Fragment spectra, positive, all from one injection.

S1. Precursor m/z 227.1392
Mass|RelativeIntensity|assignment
227.1378|26.2|C11H19N2O3+ (precursor)
209.1294|4.7|
192.1134|4.1|
182.1178|4.6|C10H16NO2+ (loss of CH3NO)
157.0608|100.0|C6H9N2O3+ (loss of C5H10)
129.0663|12.6|C5H9N2O2+ (loss of C6H10O)
126.0548|22.9|C6H8NO2+ (loss of C5H11NO)
116.0712|7.1|C5H10NO2+ (loss of C6H9NO)
114.0551|7.3|C5H8NO2+ (loss of C6H11NO)
108.0447|8.7|C6H6NO+ (loss of C5H13NO2)
101.0602|13.4|C5H9O2+ (loss of C6H10N2O)
97.0284|21.3|C5H5O2+ (loss of C6H14N2O)
84.0813|11.2|C5H10N+ (loss of C6H9NO3)
70.0657|8.5|C4H8N+ (loss of C7H11NO3)
55.0549|9.5|C4H7+ (loss of C7H12N2O3)
Likely pentobarbital, CCCC(C)C1(CC)C(=O)NC(=O)NC1=O (C11H18N2O3, [M+H]+). Observed at 0.5 min.
Possible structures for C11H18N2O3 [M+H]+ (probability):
0.87 pentobarbital, CCCC(C)C1(CC)C(=O)NC(=O)NC1=O
0.13 other

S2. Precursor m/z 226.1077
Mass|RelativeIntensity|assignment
226.1074|100.0|C11H16NO4+ (precursor)
208.0965|7.4|C11H14NO3+ (loss of H2O)
207.1132|2.5|
180.0652|2.0|C9H10NO3+ (loss of C2H6O)
166.0860|4.8|C9H12NO2+ (loss of C2H4O2)
157.0608|13.7|
138.0917|1.9|C8H12NO+ (loss of C3H4O3)
129.0662|1.0|
127.0388|5.4|C6H7O3+ (loss of C5H9NO)
126.0548|22.7|C6H8NO2+ (loss of C5H8O2)
101.0598|8.1|C5H9O2+ (loss of C6H7NO2)
97.0284|1.1|C5H5O2+ (loss of C6H11NO2)
83.0493|2.7|C5H7O+ (loss of C6H9NO3)
82.0652|8.2|C5H8N+ (loss of C6H8O4)
55.0547|6.8|C4H7+ (loss of C7H9NO4)
Best ion formula, uncertain: C11H16NO4+. Observed at 0.6 min.
Possible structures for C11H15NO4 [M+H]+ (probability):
0.35 5-(3-hydroxy-2-methyl-4-oxo-1-pyridinyl)pentanoic acid, Cc1c(O)c(=O)ccn1CCCCC(=O)O
0.65 other

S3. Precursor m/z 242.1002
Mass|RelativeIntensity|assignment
242.1003|100.0|C9H17NNaO5+ (precursor)
225.1601|16.5|
224.0900|9.4|C9H15NNaO4+ (loss of H2O)
197.1274|5.0|
153.0521|9.4|C6H10NaO3+ (loss of C3H7NO2)
112.0372|6.8|C3H7NNaO2+ (loss of C6H10O3)
86.0965|17.2|C5H12N+ (loss of C4H5NaO5)
84.0447|6.3|C4H6NO+ (loss of C5H11NaO4)
83.0606|23.0|
82.0653|3.8|C5H8N+ (loss of C4H9NaO5)
66.0926|3.1|
56.9652|4.2|
The ion is C9H17NNaO5+. Observed at 0.6 min.

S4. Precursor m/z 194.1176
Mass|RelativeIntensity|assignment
194.1175|100.0|C11H16NO2+ (precursor)
136.0476|3.3|
135.0440|60.6|C8H7O2+ (loss of C3H9N)
107.0491|4.9|C7H7O+ (loss of C4H9NO)
58.0656|18.6|C3H8N+ (loss of C8H8O2)
[M]+ of C11H16NO2; best candidate, uncertain: (4-carboxyphenyl)methyl-trimethylazanium, C[N+](C)(C)Cc1ccc(C(=O)O)cc1. Observed at 0.7 min.
Possible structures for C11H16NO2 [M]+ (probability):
0.58 (4-carboxyphenyl)methyl-trimethylazanium, C[N+](C)(C)Cc1ccc(C(=O)O)cc1
0.06 (3-carboxyphenyl)methyl-trimethylazanium, C[N+](C)(C)Cc1cccc(C(=O)O)c1
0.36 other

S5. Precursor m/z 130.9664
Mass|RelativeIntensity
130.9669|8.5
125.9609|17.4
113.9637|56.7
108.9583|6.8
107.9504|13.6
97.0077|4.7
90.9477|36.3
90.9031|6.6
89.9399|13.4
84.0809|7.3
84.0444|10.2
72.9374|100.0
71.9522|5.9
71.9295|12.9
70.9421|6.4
Likely inorganic or metal-containing ion. Observed at 0.7 min.

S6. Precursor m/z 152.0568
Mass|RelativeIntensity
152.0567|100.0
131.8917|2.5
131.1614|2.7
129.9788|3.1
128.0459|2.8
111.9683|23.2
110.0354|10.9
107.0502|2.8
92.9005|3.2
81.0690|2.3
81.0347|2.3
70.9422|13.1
The ion is C5H6N5O+. Observed at 0.7 min.

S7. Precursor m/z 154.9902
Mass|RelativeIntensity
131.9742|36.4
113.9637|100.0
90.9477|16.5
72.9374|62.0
Likely inorganic or metal-containing ion. Observed at 0.8 min.

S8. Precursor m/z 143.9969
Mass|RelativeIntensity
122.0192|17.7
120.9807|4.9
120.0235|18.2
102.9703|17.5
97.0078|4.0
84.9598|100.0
Likely inorganic or metal-containing ion. This scan alone may not settle the call. Observed at 0.8 min.

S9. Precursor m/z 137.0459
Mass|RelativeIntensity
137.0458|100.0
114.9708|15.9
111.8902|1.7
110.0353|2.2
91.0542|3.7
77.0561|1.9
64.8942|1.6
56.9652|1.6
The ion is C5H5N4O+. This scan alone may not settle the call. Observed at 0.8 min.

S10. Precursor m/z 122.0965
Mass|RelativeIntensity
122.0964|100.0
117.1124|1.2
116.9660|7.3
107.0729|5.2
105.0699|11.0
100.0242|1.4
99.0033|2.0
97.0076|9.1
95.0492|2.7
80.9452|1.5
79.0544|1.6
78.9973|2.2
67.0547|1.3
The ion is C8H12N+. Observed at 0.8 min.

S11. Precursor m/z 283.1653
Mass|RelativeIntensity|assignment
283.1650|100.0|C14H23N2O4+ (precursor)
267.7780|3.8|
183.1124|22.1|C9H15N2O2+ (loss of C5H8O2)
101.0597|5.6|C5H9O2+ (loss of C9H14N2O2)
83.0605|14.6|C4H7N2+
Best ion formula, uncertain: C14H23N2O4+. This ion alone may not settle the call. Observed at 0.9 min.

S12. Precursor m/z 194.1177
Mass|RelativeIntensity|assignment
194.1176|100.0|C11H16NO2+ (precursor)
136.0476|3.2|
135.0440|66.3|C8H7O2+ (loss of C3H9N)
107.0492|3.1|C7H7O+ (loss of C4H9NO)
58.0656|19.4|C3H8N+ (loss of C8H8O2)
[M]+ of C11H16NO2; best candidate, uncertain: (4-carboxyphenyl)methyl-trimethylazanium, C[N+](C)(C)Cc1ccc(C(=O)O)cc1. Observed at 0.9 min.
Possible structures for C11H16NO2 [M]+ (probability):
0.58 (4-carboxyphenyl)methyl-trimethylazanium, C[N+](C)(C)Cc1ccc(C(=O)O)cc1
0.06 (3-carboxyphenyl)methyl-trimethylazanium, C[N+](C)(C)Cc1cccc(C(=O)O)c1
0.36 other

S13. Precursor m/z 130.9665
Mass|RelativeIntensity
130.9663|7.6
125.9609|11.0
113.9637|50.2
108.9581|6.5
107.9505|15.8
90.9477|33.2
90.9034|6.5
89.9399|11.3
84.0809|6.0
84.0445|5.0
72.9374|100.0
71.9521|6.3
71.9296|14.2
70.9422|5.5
Likely inorganic or metal-containing ion. Observed at 0.9 min.

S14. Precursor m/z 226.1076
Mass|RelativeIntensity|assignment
226.1076|100.0|C11H16NO4+ (precursor)
157.0608|21.6|
126.0549|64.8|C6H8NO2+ (loss of C5H8O2)
114.0551|3.1|C5H8NO2+ (loss of C6H8O2)
101.0597|29.2|C5H9O2+ (loss of C6H7NO2)
97.0288|3.6|C5H5O2+ (loss of C6H11NO2)
83.0493|8.5|C5H7O+ (loss of C6H9NO3)
55.0548|14.9|C4H7+ (loss of C7H9NO4)
Best ion formula, uncertain: C11H16NO4+. Observed at 0.9 min.
Possible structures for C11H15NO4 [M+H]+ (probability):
0.35 5-(3-hydroxy-2-methyl-4-oxo-1-pyridinyl)pentanoic acid, Cc1c(O)c(=O)ccn1CCCCC(=O)O
0.65 other

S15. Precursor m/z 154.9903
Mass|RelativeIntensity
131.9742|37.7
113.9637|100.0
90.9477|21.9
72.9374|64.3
Likely inorganic or metal-containing ion. Observed at 1.0 min.

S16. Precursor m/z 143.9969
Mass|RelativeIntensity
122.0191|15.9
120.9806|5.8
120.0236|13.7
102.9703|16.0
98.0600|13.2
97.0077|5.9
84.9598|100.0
Likely inorganic or metal-containing ion. This scan alone may not settle the call. Observed at 1.0 min.

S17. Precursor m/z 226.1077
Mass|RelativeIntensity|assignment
226.1079|100.0|C11H16NO4+ (precursor)
202.0145|2.8|
157.0609|34.8|
129.0659|5.7|
126.0550|63.0|C6H8NO2+ (loss of C5H8O2)
101.0597|28.0|C5H9O2+ (loss of C6H7NO2)
97.0283|3.7|C5H5O2+ (loss of C6H11NO2)
83.0492|12.4|C5H7O+ (loss of C6H9NO3)
55.0548|17.7|C4H7+ (loss of C7H9NO4)
Best ion formula, uncertain: C11H16NO4+. Observed at 1.1 min.
Possible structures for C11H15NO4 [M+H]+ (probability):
0.35 5-(3-hydroxy-2-methyl-4-oxo-1-pyridinyl)pentanoic acid, Cc1c(O)c(=O)ccn1CCCCC(=O)O
0.65 other

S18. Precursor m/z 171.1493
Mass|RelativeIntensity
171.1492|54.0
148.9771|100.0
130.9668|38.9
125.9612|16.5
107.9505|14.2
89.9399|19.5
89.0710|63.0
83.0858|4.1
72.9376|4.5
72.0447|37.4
Best ion formula, uncertain: C9H19N2O+. Much of the strong signal is not assigned to this ion. Observed at 1.1 min.

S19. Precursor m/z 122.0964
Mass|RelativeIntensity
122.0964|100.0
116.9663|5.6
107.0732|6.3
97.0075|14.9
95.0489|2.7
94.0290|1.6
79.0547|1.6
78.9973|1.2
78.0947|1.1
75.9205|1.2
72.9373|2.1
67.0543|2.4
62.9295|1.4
Best ion formula, uncertain: C8H12N+. Observed at 1.2 min.

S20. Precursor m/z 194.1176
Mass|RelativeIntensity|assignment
194.1176|100.0|C11H16NO2+ (precursor)
135.0440|64.9|C8H7O2+ (loss of C3H9N)
107.0491|3.4|C7H7O+ (loss of C4H9NO)
58.0656|19.5|C3H8N+ (loss of C8H8O2)
[M]+ of C11H16NO2; best candidate, uncertain: (4-carboxyphenyl)methyl-trimethylazanium, C[N+](C)(C)Cc1ccc(C(=O)O)cc1. Observed at 1.2 min.
Possible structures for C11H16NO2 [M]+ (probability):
0.58 (4-carboxyphenyl)methyl-trimethylazanium, C[N+](C)(C)Cc1ccc(C(=O)O)cc1
0.06 (3-carboxyphenyl)methyl-trimethylazanium, C[N+](C)(C)Cc1cccc(C(=O)O)c1
0.36 other

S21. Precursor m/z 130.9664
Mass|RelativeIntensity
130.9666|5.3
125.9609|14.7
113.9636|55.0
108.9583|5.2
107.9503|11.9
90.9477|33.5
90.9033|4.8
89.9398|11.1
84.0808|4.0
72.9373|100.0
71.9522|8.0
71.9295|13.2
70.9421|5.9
Likely inorganic or metal-containing ion. Observed at 1.3 min.

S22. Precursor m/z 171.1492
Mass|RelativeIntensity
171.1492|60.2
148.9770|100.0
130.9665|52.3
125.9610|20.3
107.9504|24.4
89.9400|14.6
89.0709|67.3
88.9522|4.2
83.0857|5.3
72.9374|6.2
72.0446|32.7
Best ion formula, uncertain: C9H19N2O+. Much of the strong signal is not assigned to this ion. Observed at 1.3 min.

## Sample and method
Species: Rattus
Mass spectrometer: Q Exactive
Preparation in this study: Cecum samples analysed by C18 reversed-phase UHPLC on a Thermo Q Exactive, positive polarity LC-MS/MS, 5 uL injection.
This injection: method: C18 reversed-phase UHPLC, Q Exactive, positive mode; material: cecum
Data set: SEED - Rat Cecum
Keywords: SEED, CMI, rat, cecum
